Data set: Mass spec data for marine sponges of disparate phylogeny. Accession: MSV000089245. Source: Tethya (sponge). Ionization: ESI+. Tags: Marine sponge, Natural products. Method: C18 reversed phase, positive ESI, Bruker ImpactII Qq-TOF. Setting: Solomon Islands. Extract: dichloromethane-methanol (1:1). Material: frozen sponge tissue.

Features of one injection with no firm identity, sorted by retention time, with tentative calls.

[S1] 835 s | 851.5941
426.3000 100 C27H40NO3+
180.1013 73 C10H14NO2+
427.3034 28
134.0962 27 C9H12N+
181.1045 8
428.3065 4
448.2824 3
-> Ion formula probably C54H79N2O6+. Another ion of the same compound would help confirm this.

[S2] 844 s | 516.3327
516.3357 100 precursor
137.1324 70
95.0857 61 C7H11+
109.1016 25 C8H13+
81.0702 24 C6H9+
123.1166 24
107.0856 20 C8H11+
121.1011 19
147.0771 18
119.0854 15 C9H11+
105.0704 15 C8H9+
135.1173 14
93.0702 14 C7H9+
133.1012 12
497.3370 12
149.1324 11 C11H17+
513.3491 10
159.1163 10 C12H15+
131.0853 10 C10H11+
147.1171 10 C11H15+
145.1015 10 C11H13+
514.3552 9
-> Ion formula probably C30H46NO6+.

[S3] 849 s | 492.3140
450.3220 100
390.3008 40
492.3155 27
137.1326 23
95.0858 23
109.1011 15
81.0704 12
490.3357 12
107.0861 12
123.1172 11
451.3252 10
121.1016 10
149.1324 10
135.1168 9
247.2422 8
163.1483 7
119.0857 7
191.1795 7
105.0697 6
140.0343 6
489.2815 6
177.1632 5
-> Small ions: 163.1483 C12H19+, 149.1324 C11H17+, 140.0343 C6H6NO3+, 119.0857 C9H11+, 109.1011 C8H13+, 107.0861 C8H11+, 105.0697 C8H9+, 95.0858 C7H11+, 81.0704 C6H9+.

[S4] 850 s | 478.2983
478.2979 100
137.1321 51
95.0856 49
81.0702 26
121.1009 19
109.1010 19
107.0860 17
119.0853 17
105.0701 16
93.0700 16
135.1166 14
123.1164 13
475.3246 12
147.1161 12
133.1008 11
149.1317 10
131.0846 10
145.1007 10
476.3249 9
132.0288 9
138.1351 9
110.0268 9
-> Small ions: 145.1007 C11H13+, 119.0853 C9H11+, 109.1010 C8H13+, 107.0860 C8H11+, 105.0701 C8H9+, 95.0856 C7H11+, 93.0700 C7H9+, 81.0702 C6H9+. Candidate ion formulas, none certain: C23H44NO9+ (88% of fragment height); C30H40NO4+ (88% of fragment height).

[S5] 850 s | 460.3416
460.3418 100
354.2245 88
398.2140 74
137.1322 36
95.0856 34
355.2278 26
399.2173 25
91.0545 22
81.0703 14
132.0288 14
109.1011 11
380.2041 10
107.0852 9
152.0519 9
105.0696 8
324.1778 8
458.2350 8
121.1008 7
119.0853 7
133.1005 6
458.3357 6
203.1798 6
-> Ion formula C28H46NO4+; adduct and structure open. This scan alone may not settle the call.

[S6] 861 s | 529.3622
529.3633 100 precursor
137.1322 47
95.0857 32 C7H11+
81.0702 19 C6H9+
109.1011 13 C8H13+
161.0919 12 C6H13N2O3+
119.0857 12 C9H11+
107.0854 11 C8H11+
123.1165 11
121.1015 11
135.1163 11
105.0702 10 C8H9+
190.1222 10 C12H16NO+
394.3094 9 C27H40NO+
133.1012 8
147.1164 8 C11H15+
165.0899 7 C10H13O2+
131.0853 7 C10H11+
93.0700 7 C7H9+
511.3531 7 C31H47N2O4+ (loss of H2O)
527.3365 7
412.3211 7 C27H42NO2+
-> Ion formula probably C31H49N2O5+. Another ion of the same compound would help confirm this.

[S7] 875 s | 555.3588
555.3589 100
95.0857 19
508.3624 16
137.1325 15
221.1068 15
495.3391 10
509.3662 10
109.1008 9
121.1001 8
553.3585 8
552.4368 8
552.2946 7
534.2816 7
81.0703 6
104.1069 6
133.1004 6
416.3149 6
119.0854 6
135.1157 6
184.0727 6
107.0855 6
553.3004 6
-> Precursor loses C2H4O2 to 495.3391. Small ions: 119.0854 C9H11+, 109.1008 C8H13+, 107.0855 C8H11+, 104.1069 C5H14NO+, 95.0857 C7H11+, 81.0703 C6H9+. Commonly read as 104.1069 (choline), though other structures fit.

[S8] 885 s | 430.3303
430.3309 100 precursor
428.3150 35
177.1629 24 C13H21+
95.0856 23 C7H11+
109.1011 22 C8H13+
121.1007 18
259.2413 15 C19H31+
107.0857 15 C8H11+
149.1318 14 C11H17+
123.1162 13
135.1164 13
119.0854 10 C9H11+
81.0706 10 C6H9+
93.0703 10 C7H9+
133.1005 8
137.1317 8
105.0695 7 C8H9+
163.1478 7 C12H19+
140.0706 7 C7H10NO2+
175.1472 7 C13H19+
147.1164 7 C11H15+
184.0725 6
-> Ion C27H44NO3+, likely [M+H]+ of C27H43NO3; structure open.

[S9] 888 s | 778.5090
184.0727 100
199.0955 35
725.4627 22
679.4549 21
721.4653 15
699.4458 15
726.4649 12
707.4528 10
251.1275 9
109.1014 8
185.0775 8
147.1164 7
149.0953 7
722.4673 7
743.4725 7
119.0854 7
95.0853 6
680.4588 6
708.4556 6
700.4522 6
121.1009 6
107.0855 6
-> Small ions: 147.1164 C11H15+, 119.0854 C9H11+, 109.1014 C8H13+, 107.0855 C8H11+, 95.0853 C7H11+.

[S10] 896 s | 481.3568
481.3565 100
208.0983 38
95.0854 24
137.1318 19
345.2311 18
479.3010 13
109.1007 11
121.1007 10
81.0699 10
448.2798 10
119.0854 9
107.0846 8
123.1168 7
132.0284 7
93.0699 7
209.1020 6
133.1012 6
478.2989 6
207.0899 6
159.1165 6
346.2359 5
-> Small ions: 159.1165 C12H15+, 119.0854 C9H11+, 109.1007 C8H13+, 95.0854 C7H11+, 93.0699 C7H9+, 81.0699 C6H9+.

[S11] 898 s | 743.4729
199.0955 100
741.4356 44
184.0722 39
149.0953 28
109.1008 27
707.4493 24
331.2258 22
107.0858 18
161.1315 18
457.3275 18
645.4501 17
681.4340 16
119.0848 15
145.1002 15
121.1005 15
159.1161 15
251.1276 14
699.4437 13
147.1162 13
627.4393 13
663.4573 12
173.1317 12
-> Precursor loses 2 H2O to 707.4493. Small ions: 109.1008 C8H13+, 107.0858 C8H11+.

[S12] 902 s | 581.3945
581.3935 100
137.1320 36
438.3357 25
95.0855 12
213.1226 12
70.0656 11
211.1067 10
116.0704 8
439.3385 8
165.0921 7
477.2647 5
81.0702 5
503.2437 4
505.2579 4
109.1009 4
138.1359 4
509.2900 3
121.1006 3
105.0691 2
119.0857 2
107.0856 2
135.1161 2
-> Small ions: 165.0921 C10H13O2+, 119.0857 C9H11+, 116.0704 C5H10NO2+, 109.1009 C8H13+, 107.0856 C8H11+, 95.0855 C7H11+, 81.0702 C6H9+, 70.0656 C4H8N+. Commonly read as 70.0656 (proline immonium), though other structures fit.

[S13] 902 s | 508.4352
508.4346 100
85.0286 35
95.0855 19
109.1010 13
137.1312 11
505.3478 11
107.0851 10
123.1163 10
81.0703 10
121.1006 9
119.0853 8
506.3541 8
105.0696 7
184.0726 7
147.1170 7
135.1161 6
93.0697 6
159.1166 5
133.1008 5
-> Candidate ion formulas, none certain: C31H58NO4+ (89% of fragment height). If C31H58NO4+: fragments: 159.1166 C12H15+, 147.1170 C11H15+, 119.0853 C9H11+, 109.1010 C8H13+, 107.0851 C8H11+, 105.0696 C8H9+, 95.0855 C7H11+, 93.0697 C7H9+, 85.0286 C4H5O2+, 81.0703 C6H9+.

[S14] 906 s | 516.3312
516.3309 100 precursor
148.0599 37 C5H10NO4+
95.0854 24 C7H11+
109.1010 19 C8H13+
191.1786 18 C14H23+
137.1317 17
121.1009 17
369.2774 16 C25H37O2+
102.0548 16 C4H8NO2+
107.0854 15 C8H11+
135.1163 13
105.0697 13 C8H9+
123.1164 12
149.1319 12 C11H17+
81.0700 12 C6H9+
93.0700 11 C7H9+
119.0851 10 C9H11+
151.0748 9 C9H11O2+
163.1473 9 C12H19+
133.1006 8
177.0903 8 C11H13O2+
131.0853 7 C10H11+
-> Ion C30H46NO6+, likely [M+H]+ of C30H45NO6; structure open.

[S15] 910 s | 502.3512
502.3511 100 precursor
137.1321 40
230.0804 37 C13H12NO3+
95.0855 33 C7H11+
81.0699 17 C6H9+
109.1011 15 C8H13+
119.0854 11 C9H11+
121.1012 10
107.0854 9 C8H11+
123.1160 7
135.1160 7
145.1001 7 C11H13+
133.1010 7
134.0811 6 C5H12NO3+
93.0694 6 C7H9+
105.0697 6 C8H9+
428.3162 6 C27H42NO3+ (loss of C3H6O2)
131.0857 6 C10H11+
298.1430 6
159.1159 5 C12H15+
147.1165 5 C11H15+
484.3420 5 C30H46NO4+ (loss of H2O)
-> Ion formula probably C30H48NO5+.

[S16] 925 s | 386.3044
386.3050 100 precursor
369.2784 51 C25H37O2+ (loss of NH3)
287.2000 25 C19H27O2+ (loss of C6H13N)
163.1477 22 C12H19+
259.2416 22 C19H31+
109.1012 21 C8H13+
121.1010 21
177.1633 21 C13H21+
95.0858 20 C7H11+
107.0856 18 C8H11+
149.1322 15 C11H17+
370.2818 13
135.1164 13
217.1947 13 C16H25+
123.1168 12
119.0855 12 C9H11+
245.2263 12 C18H29+
105.0699 11 C8H9+
133.1009 11
147.1163 10 C11H15+
81.0703 10 C6H9+
149.0592 10 C9H9O2+
-> Ion formula probably C25H40NO2+.

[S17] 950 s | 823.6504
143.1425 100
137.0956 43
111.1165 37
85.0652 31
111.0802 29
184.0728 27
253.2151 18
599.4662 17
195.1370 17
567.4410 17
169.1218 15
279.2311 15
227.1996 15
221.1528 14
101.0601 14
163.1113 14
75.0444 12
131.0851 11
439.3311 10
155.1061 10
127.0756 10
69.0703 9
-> Small ions: 131.0851 C10H11+, 111.1165 C8H15+, 75.0444 C3H7O2+, 69.0703 C5H9+.

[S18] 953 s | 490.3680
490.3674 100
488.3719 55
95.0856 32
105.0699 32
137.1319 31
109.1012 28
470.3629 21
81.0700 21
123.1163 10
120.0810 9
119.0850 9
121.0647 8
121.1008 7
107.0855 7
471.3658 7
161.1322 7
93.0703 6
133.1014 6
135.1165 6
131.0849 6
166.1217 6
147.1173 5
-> Precursor loses HF to 470.3629. Small ions: 161.1322 C12H17+, 147.1173 C11H15+, 120.0810 C8H10N+, 119.0850 C9H11+, 109.1012 C8H13+, 107.0855 C8H11+, 105.0699 C8H9+, 95.0856 C7H11+, 93.0703 C7H9+, 81.0700 C6H9+. Commonly read as 120.0810 (phenylalanine immonium), though other structures fit.

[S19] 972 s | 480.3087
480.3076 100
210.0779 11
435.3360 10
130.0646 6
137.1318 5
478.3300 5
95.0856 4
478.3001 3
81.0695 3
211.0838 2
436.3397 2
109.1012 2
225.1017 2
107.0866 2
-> Ion formula C28H43NNaO4+; adduct and structure open. Another ion of the same compound would help confirm this.

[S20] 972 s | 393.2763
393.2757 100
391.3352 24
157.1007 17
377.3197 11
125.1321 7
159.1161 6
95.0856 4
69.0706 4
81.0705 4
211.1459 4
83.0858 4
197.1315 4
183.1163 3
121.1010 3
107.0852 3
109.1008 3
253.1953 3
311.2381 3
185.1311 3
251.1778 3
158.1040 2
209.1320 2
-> Small ions: 157.1007 C12H13+, 125.1321 C9H17+, 109.1008 C8H13+, 107.0852 C8H11+, 95.0856 C7H11+, 83.0858 C6H11+, 81.0705 C6H9+, 69.0706 C5H9+.

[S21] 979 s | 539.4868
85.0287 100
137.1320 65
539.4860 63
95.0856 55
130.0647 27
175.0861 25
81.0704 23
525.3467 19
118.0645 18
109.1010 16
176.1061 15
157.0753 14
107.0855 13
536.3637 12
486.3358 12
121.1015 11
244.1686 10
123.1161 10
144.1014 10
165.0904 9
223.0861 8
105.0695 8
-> Small ions: 130.0647 C9H8N+, 109.1010 C8H13+, 107.0855 C8H11+, 105.0695 C8H9+, 95.0856 C7H11+, 85.0287 C4H5O2+, 81.0704 C6H9+. Commonly read as 130.0647 (indole methylene), though other structures fit.

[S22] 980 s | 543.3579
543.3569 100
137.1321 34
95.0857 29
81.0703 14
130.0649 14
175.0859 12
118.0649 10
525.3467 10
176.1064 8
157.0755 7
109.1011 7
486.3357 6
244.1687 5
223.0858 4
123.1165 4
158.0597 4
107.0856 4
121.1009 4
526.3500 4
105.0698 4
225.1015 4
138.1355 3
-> Precursor loses H2O to 525.3467. Candidate ion formulas, none certain: C35H47N2O3+ (97% of fragment height). Top candidate: [M+H]+ of C35H46N2O3. If C35H47N2O3+: peaks explained: 525.3467 C35H45N2O2+, 486.3357 C33H44NO2+, 244.1687 C16H22NO+, 225.1015 C14H13N2O+, 223.0858 C14H11N2O+, 176.1064 C11H14NO+, 175.0859 C10H11N2O+, 158.0597 C10H8NO+, 157.0755 C10H9N2+, 130.0649 C9H8N+, 118.0649 C8H8N+, 109.1011 C8H13+, 107.0856 C8H11+, 105.0698 C8H9+, 95.0857 C7H11+, 81.0703 C6H9+.
